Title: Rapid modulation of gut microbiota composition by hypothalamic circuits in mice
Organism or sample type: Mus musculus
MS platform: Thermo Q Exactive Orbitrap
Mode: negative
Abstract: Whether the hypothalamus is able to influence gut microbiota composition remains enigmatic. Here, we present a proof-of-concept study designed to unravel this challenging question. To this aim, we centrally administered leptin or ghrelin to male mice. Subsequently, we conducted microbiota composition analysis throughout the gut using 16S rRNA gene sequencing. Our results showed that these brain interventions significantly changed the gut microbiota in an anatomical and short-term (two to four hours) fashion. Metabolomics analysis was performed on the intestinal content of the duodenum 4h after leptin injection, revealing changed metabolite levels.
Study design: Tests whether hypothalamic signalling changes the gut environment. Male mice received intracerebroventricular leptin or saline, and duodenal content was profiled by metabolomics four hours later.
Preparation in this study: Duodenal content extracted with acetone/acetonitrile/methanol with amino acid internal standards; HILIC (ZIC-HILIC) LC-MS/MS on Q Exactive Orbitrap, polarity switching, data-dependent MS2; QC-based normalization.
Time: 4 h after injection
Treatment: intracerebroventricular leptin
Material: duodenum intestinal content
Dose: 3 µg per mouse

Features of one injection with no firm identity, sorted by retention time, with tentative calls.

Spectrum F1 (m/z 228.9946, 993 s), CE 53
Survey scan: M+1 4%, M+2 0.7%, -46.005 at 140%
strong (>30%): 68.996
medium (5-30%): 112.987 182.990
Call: Assigned ions: 182.990 C3HF6O2-, 68.996 CF3-. Tentative composition C4H3F6O4-.

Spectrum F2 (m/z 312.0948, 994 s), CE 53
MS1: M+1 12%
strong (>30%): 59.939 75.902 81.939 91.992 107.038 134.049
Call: Composition C11H14N5O6-; not identified further. This scan alone may not settle the call.

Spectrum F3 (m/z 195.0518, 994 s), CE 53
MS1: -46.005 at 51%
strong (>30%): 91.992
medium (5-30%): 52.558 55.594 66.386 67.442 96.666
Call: Tentative composition C6H11O7-. This scan alone may not settle the call. Much of the strong signal is not assigned to this ion.

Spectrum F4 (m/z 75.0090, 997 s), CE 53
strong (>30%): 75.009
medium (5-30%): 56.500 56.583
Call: Composition C2H3O3-; not identified further. This scan alone may not settle the call.

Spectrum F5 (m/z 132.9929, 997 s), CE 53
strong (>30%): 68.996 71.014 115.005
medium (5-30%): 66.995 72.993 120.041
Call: By mass alone: 71.014 C3H3O2-. No formula scored well. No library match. The spectrum may be mixed.

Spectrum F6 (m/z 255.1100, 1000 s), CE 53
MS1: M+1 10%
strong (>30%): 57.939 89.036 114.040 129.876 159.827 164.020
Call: Composition C10H15N4O4-; not identified further. This scan alone may not settle the call. Much of the strong signal is not assigned to this ion.

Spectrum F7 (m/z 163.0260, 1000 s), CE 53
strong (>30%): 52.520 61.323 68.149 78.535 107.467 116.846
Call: Tentative composition C6H3N4O2-. This scan alone may not settle the call. Much of the strong signal is not assigned to this ion. The spectrum may be mixed.

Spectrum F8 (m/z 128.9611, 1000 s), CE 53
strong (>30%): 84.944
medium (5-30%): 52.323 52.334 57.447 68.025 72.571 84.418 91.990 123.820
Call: Likely inorganic or metal-containing ion. This scan alone may not settle the call. The spectrum may be mixed.

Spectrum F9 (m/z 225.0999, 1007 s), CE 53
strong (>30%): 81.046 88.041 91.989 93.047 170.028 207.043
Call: Tentative composition C9H13N4O3-. This scan alone may not settle the call. The spectrum may be mixed.

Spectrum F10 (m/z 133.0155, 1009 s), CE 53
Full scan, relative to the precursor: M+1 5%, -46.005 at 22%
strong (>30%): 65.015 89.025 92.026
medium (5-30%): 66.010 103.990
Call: Tentative composition C5HN4O-. Much of the strong signal is not assigned to this ion.

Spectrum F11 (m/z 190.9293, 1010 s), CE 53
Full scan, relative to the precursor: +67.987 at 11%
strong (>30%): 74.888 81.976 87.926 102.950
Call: Likely inorganic or metal-containing ion.

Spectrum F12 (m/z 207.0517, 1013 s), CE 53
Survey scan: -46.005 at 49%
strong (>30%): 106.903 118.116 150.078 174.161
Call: Tentative composition C7H11O7-. This scan alone may not settle the call. Much of the strong signal is not assigned to this ion.

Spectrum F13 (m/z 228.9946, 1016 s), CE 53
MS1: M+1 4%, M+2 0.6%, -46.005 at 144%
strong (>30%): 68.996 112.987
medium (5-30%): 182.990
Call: Fragment formulas: 182.990 C3HF6O2-, 68.996 CF3-. Tentative composition C4H3F6O4-.

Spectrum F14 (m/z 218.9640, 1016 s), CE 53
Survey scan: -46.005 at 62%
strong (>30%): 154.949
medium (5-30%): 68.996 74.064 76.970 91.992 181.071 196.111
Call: Likely inorganic or metal-containing ion. This scan alone may not settle the call.

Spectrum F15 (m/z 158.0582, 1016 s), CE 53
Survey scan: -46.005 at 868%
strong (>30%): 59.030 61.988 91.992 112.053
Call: Mass differences fit CH2O2 to 112.053. Tentative composition C3H13NO4P-.

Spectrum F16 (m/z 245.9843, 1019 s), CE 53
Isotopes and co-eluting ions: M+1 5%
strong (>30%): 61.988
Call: Tentative formulas, best first: C4H9NO7PS- 0.25. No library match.

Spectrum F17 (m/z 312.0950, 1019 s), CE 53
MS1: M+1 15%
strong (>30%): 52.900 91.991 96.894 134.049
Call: Tentatively Adenosine, Nc1ncnc2c1ncn2C1OC(CO)C(O)C1O or a related isomer (C10H13N5O4, [M+HCOO]-).
Candidates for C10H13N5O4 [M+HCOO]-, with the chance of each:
  Adenosine, Nc1ncnc2c1ncn2C1OC(CO)C(O)C1O 0.41
  something else 0.59

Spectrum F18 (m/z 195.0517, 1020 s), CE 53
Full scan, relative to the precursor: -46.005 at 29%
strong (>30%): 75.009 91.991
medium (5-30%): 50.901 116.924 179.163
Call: Tentative composition C6H11O7-. This scan alone may not settle the call.

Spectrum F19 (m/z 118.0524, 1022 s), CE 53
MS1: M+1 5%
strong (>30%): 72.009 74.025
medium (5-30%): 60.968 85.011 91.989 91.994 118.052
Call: By mass alone: 74.025 C2H4NO2-, 72.009 C2H2NO2-. Possible markers: 74.025 (glycinate). No formula scored well. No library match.

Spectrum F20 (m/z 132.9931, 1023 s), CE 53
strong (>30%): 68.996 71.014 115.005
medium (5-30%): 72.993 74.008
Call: By mass alone: 71.014 C3H3O2-. No formula scored well. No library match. The spectrum may be mixed.

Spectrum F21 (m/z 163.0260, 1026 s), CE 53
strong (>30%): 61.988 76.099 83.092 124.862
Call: Tentative composition C6H3N4O2-. Much of the strong signal is not assigned to this ion. The spectrum may be mixed.

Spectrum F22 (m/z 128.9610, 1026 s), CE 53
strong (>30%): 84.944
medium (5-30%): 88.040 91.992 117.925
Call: Likely inorganic or metal-containing ion. This scan alone may not settle the call. The spectrum may be mixed.

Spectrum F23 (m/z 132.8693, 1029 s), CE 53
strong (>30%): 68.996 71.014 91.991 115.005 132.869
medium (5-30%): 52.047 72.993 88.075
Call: No formula scored well. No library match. The spectrum may be mixed.

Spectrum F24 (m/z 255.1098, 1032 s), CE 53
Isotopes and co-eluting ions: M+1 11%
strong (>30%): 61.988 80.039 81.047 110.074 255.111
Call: Tentative composition C10H15N4O4-.

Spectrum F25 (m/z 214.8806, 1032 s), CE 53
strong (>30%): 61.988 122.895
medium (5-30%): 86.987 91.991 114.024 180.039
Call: Likely inorganic or metal-containing ion. This scan alone may not settle the call.

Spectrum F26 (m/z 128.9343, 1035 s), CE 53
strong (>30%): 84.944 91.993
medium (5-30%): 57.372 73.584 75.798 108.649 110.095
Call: Likely inorganic or metal-containing ion. This scan alone may not settle the call. The spectrum may be mixed.

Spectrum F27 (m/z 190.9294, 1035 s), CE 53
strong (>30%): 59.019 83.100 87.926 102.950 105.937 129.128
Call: Likely inorganic or metal-containing ion.

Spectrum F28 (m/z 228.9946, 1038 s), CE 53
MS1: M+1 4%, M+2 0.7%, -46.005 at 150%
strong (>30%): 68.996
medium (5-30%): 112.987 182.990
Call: Main product ions: 182.990 C3HF6O2-, 68.996 CF3-. Tentative composition C4H3F6O4-.

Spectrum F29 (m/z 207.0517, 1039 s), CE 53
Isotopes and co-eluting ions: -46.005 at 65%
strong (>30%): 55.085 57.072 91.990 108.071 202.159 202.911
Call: Tentative composition C7H11O7-. This scan alone may not settle the call. Much of the strong signal is not assigned to this ion.

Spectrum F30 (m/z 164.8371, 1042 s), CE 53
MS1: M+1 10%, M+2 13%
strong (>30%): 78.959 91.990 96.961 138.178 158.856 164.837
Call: Likely inorganic or metal-containing ion.

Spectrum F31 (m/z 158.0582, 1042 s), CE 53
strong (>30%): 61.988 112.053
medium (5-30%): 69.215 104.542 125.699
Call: Mass differences fit CH2O2 to 112.053. Tentative composition C3H13NO4P-. This scan alone may not settle the call. The spectrum may be mixed.

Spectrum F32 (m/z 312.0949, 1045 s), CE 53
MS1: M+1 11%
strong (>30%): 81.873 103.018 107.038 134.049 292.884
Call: Tentative composition C11H14N5O6-.
Candidates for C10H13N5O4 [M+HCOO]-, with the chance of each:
  Adenosine, Nc1ncnc2c1ncn2C1OC(CO)C(O)C1O 0.30
  something else 0.70

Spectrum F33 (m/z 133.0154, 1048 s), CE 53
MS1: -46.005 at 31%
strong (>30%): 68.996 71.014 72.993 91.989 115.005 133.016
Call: Tentative composition C5HN4O-. This scan alone may not settle the call. Much of the strong signal is not assigned to this ion.

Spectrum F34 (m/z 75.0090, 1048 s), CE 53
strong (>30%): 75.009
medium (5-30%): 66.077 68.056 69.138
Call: Composition C2H3O3-; not identified further.
